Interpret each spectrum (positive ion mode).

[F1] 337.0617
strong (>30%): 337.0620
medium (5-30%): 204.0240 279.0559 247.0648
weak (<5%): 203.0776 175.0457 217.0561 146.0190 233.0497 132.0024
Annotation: Formula candidates: C13H13N4O5S+ (94% of fragment height). Retention 0.3 min.

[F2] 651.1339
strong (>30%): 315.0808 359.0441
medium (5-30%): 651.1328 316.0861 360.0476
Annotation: Formula candidates: C30H28NaO15+ (97% of fragment height). Retention 0.3 min.

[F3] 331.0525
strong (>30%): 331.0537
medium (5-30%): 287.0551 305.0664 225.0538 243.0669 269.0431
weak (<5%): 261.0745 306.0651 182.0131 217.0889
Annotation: Ion formula probably C10H16KN2O8+. This ion alone may not settle the call. Retention 0.3 min.

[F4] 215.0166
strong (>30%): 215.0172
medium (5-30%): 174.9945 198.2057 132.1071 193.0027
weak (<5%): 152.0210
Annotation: Ion formula probably C6H8NaO7+. A better scan would help confirm this. Retention 0.4 min.

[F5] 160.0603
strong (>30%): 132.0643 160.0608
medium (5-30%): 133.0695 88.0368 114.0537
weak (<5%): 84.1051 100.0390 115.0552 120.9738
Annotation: Likely formula C6H9NO4 ([M+H]+, ion C6H10NO4+). A better scan would help confirm this. Estimated probability 0.82. Retention 0.4 min.
Annotated peaks: 100.0390: C4H6NO2+ (loss of C2H4O2); 114.0537: C5H8NO2+ (loss of CH2O2); 132.0643: C5H10NO3+ (loss of CO); 160.0608: C6H10NO4+ precursor
Structure candidates for C6H9NO4 [M+H]+, most likely first: methyl 3-formyloxy-2-methyliminopropanoate, CN=C(COC=O)C(=O)OC, p=0.07; 6-methyl-5-oxomorpholine-3-carboxylic acid, CC1OCC(C(=O)O)NC1=O, p=0.07; 3-formyl-1,3-oxazinane-2-carboxylic acid, O=CN1CCCOC1C(=O)O, p=0.04; not listed, p=0.82

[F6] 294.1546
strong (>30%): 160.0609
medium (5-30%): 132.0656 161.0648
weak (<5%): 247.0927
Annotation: Likely formula C12H23NO7 ([M+H]+, ion C12H24NO7+). Likely class: Carboxylic acids and derivatives. Estimated probability 0.77. Retention 0.4 min.
Annotated peaks: 132.0656: C5H10NO3+ (loss of C7H14O4); 160.0609: C6H10NO4+ (loss of C6H14O3)

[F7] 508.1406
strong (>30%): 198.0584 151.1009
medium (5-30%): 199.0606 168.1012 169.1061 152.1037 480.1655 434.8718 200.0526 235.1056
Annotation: Formula candidates: C25H27NNaO7S+ (72% of fragment height). Retention 2.1 min.

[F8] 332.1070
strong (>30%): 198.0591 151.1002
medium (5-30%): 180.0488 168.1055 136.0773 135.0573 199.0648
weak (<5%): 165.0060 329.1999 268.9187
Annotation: [M+H]+ of C16H17N3O3S, probably COc1c(C)cnc(CS(=O)c2nc3ccc(O)cc3[nH]2)c1C. Likely class: Benzimidazoles. Estimated probability 0.73. Retention 2.4 min.
Annotated peaks: 135.0573: C4H11N2OS+ (loss of C12H7NO2); 180.0488: C9H10NOS+ (loss of C7H8N2O2); 198.0591: C9H12NO2S+ (*S(=O)Cc1ncc(C)c(OC)c1C)
Structure candidates for C16H17N3O3S [M+H]+, most likely first: COc1c(C)cnc(CS(=O)c2nc3ccc(O)cc3[nH]2)c1C, p=0.73; COc1c(C)cnc(CS(=O)c2nc3c([nH]2)C=CCC3=O)c1C, p=0.03; not listed, p=0.24

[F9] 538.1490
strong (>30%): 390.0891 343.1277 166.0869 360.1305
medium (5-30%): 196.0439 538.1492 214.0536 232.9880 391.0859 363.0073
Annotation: Tentatively COc1ccc2nc(S(=O)Cc3ncc(COC4OC(C(=O)O)C(O)C(O)C4O)c(OC)c3C)[nH]c2c1 or a related isomer (C23H27N3O10S, [M+H]+). Likely class: Benzimidazoles. Estimated probability 0.51. Retention 2.5 min.
Annotated peaks: 166.0869: C9H12NO2+; 391.0859: C19H19O7S+ (loss of C4H9N3O3); 538.1492: C23H28N3O10S+ precursor
Structure candidates for C23H27N3O10S [M+H]+, most likely first: COc1ccc2nc(S(=O)Cc3ncc(COC4OC(C(=O)O)C(O)C(O)C4O)c(OC)c3C)[nH]c2c1, p=0.51; not listed, p=0.49

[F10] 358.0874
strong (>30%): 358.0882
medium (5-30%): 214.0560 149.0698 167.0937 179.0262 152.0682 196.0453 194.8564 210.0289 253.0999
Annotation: Ion formula probably C17H16N3O4S+. A better scan would help confirm this. Retention 2.6 min.

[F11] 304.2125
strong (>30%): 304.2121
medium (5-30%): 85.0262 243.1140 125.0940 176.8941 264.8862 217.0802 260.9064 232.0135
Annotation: Ion formula C15H30NO5+; adduct and structure open. A better scan would help confirm this. Retention 2.6 min.

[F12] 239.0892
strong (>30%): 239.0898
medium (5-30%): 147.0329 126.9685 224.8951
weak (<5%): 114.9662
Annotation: Ion formula C12H15O5+; adduct and structure open. A better scan would help confirm this. Retention 2.7 min.

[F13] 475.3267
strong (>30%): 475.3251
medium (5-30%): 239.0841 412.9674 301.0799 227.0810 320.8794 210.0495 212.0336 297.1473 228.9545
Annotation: Ion formula C24H44N4NaO4+; adduct and structure open. This ion alone may not settle the call. Retention 2.7 min.

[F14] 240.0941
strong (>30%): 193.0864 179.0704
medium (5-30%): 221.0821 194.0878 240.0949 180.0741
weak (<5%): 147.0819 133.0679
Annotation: Likely formula C12H14O5 ([M+H]+, ion C12H15O5+). The selected precursor is its M+1 isotope peak. Estimated probability 0.91. Retention 2.7 min.

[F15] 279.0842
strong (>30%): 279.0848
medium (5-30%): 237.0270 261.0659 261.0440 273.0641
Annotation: Ion formula probably C12H16NaO6+. A better scan would help confirm this. Retention 2.7 min.

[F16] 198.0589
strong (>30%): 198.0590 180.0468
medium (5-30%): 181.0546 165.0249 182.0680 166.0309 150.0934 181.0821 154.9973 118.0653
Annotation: Likely formula C9H11NO2S ([M+H]+, ion C9H12NO2S+). Estimated probability 0.80. Retention 2.8 min.
Annotated peaks: 118.0653: C8H8N+ (loss of CH4O2S); 166.0309: C8H8NOS+ (loss of CH4O); 180.0468: C9H10NOS+ (loss of H2O); 198.0590: C9H12NO2S+ precursor

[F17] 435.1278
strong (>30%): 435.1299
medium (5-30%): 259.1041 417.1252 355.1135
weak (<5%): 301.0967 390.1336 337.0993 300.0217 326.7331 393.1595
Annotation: Ion formula probably C19H24NaO10+. A better scan would help confirm this. Retention 2.8 min.

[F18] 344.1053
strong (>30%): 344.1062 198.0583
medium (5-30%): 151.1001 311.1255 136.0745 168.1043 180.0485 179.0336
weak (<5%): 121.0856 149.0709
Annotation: Formula candidates: C17H18N3O3S+ (80% of fragment height). If right, neutral C17H17N3O3S, [M+H]+. If C17H18N3O3S+: fragment formulas: 198.0583 C9H12NO2S+, 180.0485 C9H10NOS+, 149.0709 C8H9N2O+, 136.0745 C8H10NO+. Retention 2.8 min.

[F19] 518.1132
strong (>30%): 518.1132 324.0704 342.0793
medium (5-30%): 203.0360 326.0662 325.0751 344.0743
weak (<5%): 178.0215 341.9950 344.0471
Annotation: Tentatively 1-hydroxymidazolam beta-glucuronide, O=C(O)C1OC(OCc2ncc3n2-c2ccc(Cl)cc2C(c2ccccc2F)=NC3)C(O)C(O)C1O or a related isomer (C24H21ClFN3O7, [M+H]+). Likely class: Benzodiazepines. Estimated probability 0.62. Retention 2.8 min.
Annotated peaks: 324.0704: C18H12ClFN3+ (loss of C6H10O7); 518.1132: C24H22ClFN3O7+ precursor
Structure candidates for C24H21ClFN3O7 [M+H]+, most likely first: 1-hydroxymidazolam beta-glucuronide, O=C(O)C1OC(OCc2ncc3n2-c2ccc(Cl)cc2C(c2ccccc2F)=NC3)C(O)C(O)C1O, p=0.62; 4-hydroxymidazolam beta-glucuronide, Cc1ncc2n1-c1ccc(Cl)cc1C(c1ccccc1F)=NC2OC1OC(C(=O)O)C(O)C(O)C1O, p=0.05; not listed, p=0.33

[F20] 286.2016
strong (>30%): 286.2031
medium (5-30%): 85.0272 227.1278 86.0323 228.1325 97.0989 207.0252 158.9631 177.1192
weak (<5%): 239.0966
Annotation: Ion formula C15H28NO4+; adduct and structure open. Retention 2.9 min.

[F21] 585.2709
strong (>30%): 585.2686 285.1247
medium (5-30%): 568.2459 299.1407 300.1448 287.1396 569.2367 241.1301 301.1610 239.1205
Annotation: Ion formula probably C33H37N4O6+. Likely class: Tetrapyrroles and derivatives. Estimated probability 0.84. Retention 2.9 min.
Annotated peaks: 239.1205: C15H15N2O+; 241.1301: C10H17N4O3+; 300.1448: C14H22NO6+; 568.2459: C33H34N3O6+ (loss of NH3); 569.2367: C32H33N4O6+ (loss of CH4); 585.2686: C33H37N4O6+ precursor
Structure candidates for C33H36N4O6 [M+H]+, most likely first: C=CC1=C(C)C(=O)NC1=Cc1[nH]c(Cc2[nH]c(C=C3NC(=O)C(C)=C3C=C)c(C)c2CCC(=O)O)c(CCC(=O)O)c1C, p=0.05; C=Cc1c(O)[nH]c(=Cc2[nH]c(Cc3[nH]c(C=c4[nH]c(O)c(C=C)c4=C)c(C)c3CCC(=O)O)c(CCC(=O)O)c2C)c1=C, p=0.04; C=C=c1c(C)c(O)[nH]c1=Cc1[nH]c(Cc2[nH]c(C=c3[nH]c(O)c(C)c3=C=C)c(C)c2CCC(=O)O)c(CCC(=O)O)c1C, p=0.03; not listed, p=0.88

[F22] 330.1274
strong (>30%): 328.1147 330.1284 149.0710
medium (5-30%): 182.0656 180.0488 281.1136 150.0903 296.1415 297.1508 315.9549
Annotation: Ion formula C17H20N3O2S+; adduct and structure open. Retention 2.9 min.

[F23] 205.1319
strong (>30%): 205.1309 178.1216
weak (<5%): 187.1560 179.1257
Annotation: Ion formula C10H18N2NaO+; adduct and structure open. A better scan would help confirm this. Estimated probability 0.93. Retention 3.0 min.
Annotated peaks: 178.1216: C9H17NNaO+ (loss of HCN); 205.1309: C10H18N2NaO+ precursor

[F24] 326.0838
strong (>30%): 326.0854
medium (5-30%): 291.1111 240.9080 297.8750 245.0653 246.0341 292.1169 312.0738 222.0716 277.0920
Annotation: Ion formula probably C18H14ClFN3+. Retention 3.1 min.

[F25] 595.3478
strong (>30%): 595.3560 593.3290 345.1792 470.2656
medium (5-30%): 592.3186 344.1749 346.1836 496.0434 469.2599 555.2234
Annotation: Ion formula probably C33H45N4O6+. The selected precursor is its M+2 isotope peak. Estimated probability 0.80. Retention 3.1 min.

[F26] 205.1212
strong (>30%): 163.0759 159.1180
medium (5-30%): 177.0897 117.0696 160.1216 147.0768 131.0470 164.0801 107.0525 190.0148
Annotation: [M+H-H2O]+ of C13H18O3, probably 2-Hydroxyibuprofen, CC(C(=O)O)c1ccc(CC(C)(C)O)cc1. Likely class: Phenylpropanoic acids. Estimated probability 0.89. Retention 3.1 min.
Annotated peaks: 117.0696: C9H9+ (loss of C4H8O2); 159.1180: C12H15+ (loss of CH2O2); 163.0759: C10H11O2+ (loss of C3H6); 177.0897: C11H13O2+ (loss of C2H4)
Structure candidates for C13H18O3 [M+H-H2O]+, most likely first: 2-Hydroxyibuprofen, CC(C(=O)O)c1ccc(CC(C)(C)O)cc1, p=0.89; 1-Hydroxyibuprofen, CC(C(=O)O)c1ccc(C(O)C(C)C)cc1, p=0.03; not listed, p=0.08

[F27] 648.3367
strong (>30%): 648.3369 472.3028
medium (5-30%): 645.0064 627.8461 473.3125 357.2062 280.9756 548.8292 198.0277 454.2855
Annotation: Ion formula probably C32H51NNaO11+. A better scan would help confirm this. Estimated probability 0.83. Retention 3.5 min.
Annotated peaks: 472.3028: C26H43NNaO5+ (loss of C6H8O6); 648.3369: C32H51NNaO11+ precursor

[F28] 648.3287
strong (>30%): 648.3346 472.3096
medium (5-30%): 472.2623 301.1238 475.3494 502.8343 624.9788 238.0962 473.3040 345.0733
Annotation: Ion formula probably C32H51NNaO11+. A better scan would help confirm this. Retention 3.5 min.

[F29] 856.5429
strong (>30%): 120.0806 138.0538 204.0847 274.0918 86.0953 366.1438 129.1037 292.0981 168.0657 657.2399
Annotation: Low-mass fragments fit 129.1037 C6H13N2O+, 86.0953 C5H12N+. Retention 3.6 min.

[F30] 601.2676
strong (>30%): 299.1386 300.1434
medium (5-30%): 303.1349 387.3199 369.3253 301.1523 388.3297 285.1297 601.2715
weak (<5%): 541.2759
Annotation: Ion formula probably C33H37N4O7+. A better scan would help confirm this. Estimated probability 0.78. Retention 3.6 min.
Annotated peaks: 299.1386: C17H19N2O3+; 601.2715: C33H37N4O7+ precursor

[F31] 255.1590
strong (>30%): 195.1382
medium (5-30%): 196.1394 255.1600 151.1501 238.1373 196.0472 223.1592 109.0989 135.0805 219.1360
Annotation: Ion formula probably C12H24NaO4+. A better scan would help confirm this. Estimated probability 0.80. Retention 3.7 min.
Annotated peaks: 135.0805: C9H11O+ (loss of C3H13NaO3); 195.1382: C12H19O2+ (loss of H5NaO2)

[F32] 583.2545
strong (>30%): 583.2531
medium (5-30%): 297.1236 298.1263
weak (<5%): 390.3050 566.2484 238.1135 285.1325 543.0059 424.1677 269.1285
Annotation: Ion formula probably C33H35N4O6+. Estimated probability 0.84. Retention 3.7 min.
Annotated peaks: 269.1285: C16H17N2O2+; 297.1236: C17H17N2O3+; 583.2531: C33H35N4O6+ precursor

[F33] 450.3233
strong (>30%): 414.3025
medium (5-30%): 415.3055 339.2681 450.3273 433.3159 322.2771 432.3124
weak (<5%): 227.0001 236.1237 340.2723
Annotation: Likely formula C26H43NO5 ([M+H]+, ion C26H44NO5+). Likely class: Steroids and steroid derivatives. Estimated probability 0.95. Retention 3.8 min.
Annotated peaks: 322.2771: C20H36NO2+ (loss of C6H8O3); 339.2681: C24H35O+ (loss of C2H9NO4); 414.3025: C26H40NO3+ (loss of 2 H2O); 432.3124: C26H42NO4+ (loss of H2O)
Structure candidates for C26H43NO5 [M+H]+, most likely first: glycodeoxycholic acid, CC(CCC(=O)NCC(=O)O)C1CCC2C3CCC4CC(O)CCC4(C)C3CC(O)C12C, p=0.30; Glycohyodeoxycholic acid, CC(CCC(=O)NCC(=O)O)C1CCC2C3CC(O)C4CC(O)CCC4(C)C3CCC12C, p=0.05; not listed, p=0.65

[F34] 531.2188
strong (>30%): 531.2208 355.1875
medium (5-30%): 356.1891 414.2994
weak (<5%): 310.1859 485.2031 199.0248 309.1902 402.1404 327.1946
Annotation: Ion formula probably C26H36NaO10+. A better scan would help confirm this. Estimated probability 0.81. Retention 3.8 min.
Annotated peaks: 199.0248: C8H7O6+; 309.1902: C14H29O7+; 355.1875: C20H28NaO4+ (loss of C6H8O6); 531.2208: C26H36NaO10+ precursor

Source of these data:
Organism: Homo sapiens
Acquired on: maXis
Study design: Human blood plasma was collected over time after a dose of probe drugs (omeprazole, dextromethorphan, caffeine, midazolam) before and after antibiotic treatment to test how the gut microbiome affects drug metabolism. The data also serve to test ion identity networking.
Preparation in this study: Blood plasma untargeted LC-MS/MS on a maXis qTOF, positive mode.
This injection: treatment: probe drugs (omeprazole, dextromethorphan, caffeine, midazolam); method: LC-MS/MS positive mode maXis; material: blood plasma; time: 120 min after dosing; clinical group: before antibiotics
Data set: INN - Drug Metabolism Blood
